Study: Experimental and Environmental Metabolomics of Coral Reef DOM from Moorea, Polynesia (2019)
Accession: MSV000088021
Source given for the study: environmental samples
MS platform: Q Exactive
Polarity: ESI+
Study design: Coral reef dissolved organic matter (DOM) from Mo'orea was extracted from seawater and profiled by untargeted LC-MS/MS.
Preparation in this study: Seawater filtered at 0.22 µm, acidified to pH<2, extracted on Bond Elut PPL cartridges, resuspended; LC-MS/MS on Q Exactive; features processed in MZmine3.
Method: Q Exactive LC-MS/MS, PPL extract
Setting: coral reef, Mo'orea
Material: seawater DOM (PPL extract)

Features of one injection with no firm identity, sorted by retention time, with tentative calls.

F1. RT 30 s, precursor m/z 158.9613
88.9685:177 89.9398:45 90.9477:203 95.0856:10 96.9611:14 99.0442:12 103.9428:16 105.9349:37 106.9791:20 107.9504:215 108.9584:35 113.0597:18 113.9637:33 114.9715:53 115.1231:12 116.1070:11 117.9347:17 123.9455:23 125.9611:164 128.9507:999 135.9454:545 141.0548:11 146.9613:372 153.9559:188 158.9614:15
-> Reads as inorganic or metal-containing ion.

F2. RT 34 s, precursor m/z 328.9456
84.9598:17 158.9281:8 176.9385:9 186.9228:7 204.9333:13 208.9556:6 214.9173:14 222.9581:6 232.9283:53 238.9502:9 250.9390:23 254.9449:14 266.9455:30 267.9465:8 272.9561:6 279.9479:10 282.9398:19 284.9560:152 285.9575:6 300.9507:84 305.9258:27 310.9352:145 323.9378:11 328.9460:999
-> Reads as inorganic or metal-containing ion.

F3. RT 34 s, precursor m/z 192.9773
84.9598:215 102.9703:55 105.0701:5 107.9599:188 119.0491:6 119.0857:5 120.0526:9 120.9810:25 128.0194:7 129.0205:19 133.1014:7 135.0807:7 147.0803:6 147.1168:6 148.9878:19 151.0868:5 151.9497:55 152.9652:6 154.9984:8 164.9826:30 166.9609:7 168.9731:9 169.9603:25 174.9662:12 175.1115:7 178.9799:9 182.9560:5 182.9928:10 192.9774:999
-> Probably not a sample metabolite as such: calcium adduct ion, CaC3H4N3O3Na+.

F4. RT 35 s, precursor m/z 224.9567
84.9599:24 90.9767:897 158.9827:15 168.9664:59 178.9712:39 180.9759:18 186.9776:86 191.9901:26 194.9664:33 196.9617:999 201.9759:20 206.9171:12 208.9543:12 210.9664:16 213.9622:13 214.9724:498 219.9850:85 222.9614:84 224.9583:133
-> Reads as inorganic or metal-containing ion.

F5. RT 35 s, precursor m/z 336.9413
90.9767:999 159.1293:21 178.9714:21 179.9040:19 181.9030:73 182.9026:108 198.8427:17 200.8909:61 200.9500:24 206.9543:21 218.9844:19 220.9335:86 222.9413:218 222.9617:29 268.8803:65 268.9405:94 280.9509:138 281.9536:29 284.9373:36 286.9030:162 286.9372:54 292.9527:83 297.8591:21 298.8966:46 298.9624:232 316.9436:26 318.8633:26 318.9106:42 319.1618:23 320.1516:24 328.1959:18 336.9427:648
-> Reads as inorganic or metal-containing ion.

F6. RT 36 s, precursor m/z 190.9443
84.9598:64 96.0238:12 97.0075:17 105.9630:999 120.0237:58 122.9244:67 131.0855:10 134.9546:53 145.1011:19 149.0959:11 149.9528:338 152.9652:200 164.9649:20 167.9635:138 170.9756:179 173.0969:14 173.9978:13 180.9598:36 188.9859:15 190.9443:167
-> Reads as inorganic or metal-containing ion.

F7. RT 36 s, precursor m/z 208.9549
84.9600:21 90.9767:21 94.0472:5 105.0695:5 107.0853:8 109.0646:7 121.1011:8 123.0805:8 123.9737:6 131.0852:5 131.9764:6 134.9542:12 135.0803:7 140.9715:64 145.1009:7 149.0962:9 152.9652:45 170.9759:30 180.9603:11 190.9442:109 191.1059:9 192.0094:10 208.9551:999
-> Reads as inorganic or metal-containing ion. A better scan would help confirm this.

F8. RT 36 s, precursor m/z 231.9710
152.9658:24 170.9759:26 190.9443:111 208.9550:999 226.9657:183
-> Reads as inorganic or metal-containing ion.

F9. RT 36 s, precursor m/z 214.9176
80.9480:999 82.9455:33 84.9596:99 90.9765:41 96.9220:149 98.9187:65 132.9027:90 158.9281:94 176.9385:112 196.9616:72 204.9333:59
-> Reads as inorganic or metal-containing ion.

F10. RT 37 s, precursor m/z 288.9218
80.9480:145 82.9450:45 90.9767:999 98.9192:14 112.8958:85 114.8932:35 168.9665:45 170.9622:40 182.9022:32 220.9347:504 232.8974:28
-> Reads as inorganic or metal-containing ion.

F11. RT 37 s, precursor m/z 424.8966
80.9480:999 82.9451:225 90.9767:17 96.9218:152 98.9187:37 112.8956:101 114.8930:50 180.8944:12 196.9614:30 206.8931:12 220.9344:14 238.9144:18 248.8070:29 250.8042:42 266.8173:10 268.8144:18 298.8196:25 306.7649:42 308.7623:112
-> Reads as inorganic or metal-containing ion.

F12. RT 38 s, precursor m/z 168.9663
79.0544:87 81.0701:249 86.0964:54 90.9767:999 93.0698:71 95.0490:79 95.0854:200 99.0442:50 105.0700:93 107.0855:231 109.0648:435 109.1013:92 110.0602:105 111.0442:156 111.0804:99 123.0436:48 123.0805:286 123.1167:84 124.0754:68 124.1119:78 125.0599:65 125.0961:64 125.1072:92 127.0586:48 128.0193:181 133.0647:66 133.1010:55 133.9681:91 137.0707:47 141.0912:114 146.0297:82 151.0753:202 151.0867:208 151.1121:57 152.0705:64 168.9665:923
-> Not annotated.

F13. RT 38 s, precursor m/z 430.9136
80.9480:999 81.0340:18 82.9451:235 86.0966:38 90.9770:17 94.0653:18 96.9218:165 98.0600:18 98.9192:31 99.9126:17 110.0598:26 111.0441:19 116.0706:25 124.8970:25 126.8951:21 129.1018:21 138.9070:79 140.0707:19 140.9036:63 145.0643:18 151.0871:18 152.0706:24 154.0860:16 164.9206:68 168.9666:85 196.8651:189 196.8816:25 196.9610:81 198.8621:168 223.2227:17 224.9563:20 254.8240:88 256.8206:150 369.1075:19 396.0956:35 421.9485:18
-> Reads as inorganic or metal-containing ion.

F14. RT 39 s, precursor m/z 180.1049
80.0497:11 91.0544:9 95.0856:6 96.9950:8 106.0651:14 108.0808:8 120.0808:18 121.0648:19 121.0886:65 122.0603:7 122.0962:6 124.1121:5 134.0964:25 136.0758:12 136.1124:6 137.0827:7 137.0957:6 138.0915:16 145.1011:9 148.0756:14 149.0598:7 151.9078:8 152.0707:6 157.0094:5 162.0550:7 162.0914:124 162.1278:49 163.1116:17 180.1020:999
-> Unknown.

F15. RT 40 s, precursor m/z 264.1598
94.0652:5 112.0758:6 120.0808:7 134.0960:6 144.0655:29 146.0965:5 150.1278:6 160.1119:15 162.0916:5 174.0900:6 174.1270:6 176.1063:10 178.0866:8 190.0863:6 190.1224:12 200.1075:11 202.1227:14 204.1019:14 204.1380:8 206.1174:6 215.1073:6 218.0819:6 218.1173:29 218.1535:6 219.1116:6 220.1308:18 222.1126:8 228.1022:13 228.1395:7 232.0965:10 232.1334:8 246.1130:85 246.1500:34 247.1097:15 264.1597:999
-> The ion is C15H22NO3+.

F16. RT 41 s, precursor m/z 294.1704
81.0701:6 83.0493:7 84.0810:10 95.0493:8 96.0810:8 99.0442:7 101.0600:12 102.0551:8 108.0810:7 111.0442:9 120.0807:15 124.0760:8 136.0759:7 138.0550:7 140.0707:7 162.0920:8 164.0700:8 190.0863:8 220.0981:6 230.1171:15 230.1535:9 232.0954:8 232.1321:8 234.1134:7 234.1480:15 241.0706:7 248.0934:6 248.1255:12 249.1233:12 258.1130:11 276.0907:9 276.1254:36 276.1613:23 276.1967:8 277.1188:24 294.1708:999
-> The ion is C16H24NO4+. A better scan would help confirm this.
Peaks:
- 81.0701: C6H9+
- 83.0493: C5H7O+
- 84.0810: C5H10N+
- 95.0493: C6H7O+ (C10H17NO3 lost)
- 96.0810: C6H10N+ (C10H14O4 lost)
- 99.0442: C5H7O2+ (C11H17NO2 lost)
- 101.0600: C5H9O2+ (C11H15NO2 lost)
- 102.0551: C4H8NO2+ (C12H16O2 lost)
- 108.0810: C7H10N+ (C9H14O4 lost)
- 111.0442: C6H7O2+ (C10H17NO2 lost)
- 120.0807: C8H10N+ (C8H14O4 lost)
- 124.0760: C7H10NO+ (C9H14O3 lost)
- 136.0759: C8H10NO+ (C8H14O3 lost)
- 138.0550: C7H8NO2+ (C9H16O2 lost)
- 140.0707: C7H10NO2+ (C9H14O2 lost)
- 162.0920: C10H12NO+ (C6H12O3 lost)
- 164.0700: C9H10NO2+ (C7H14O2 lost)
- 190.0863: C11H12NO2+ (C5H12O2 lost)
- 230.1171: C14H16NO2+ (C2H8O2 lost)
- 230.1535: C15H20NO+ (CH2O2 + H2O lost)
- 234.1134: C13H16NO3+ (C3H8O lost)
- 234.1480: C14H20NO2+ (C2H4O2 lost)
- 294.1708: C16H24NO4+ precursor
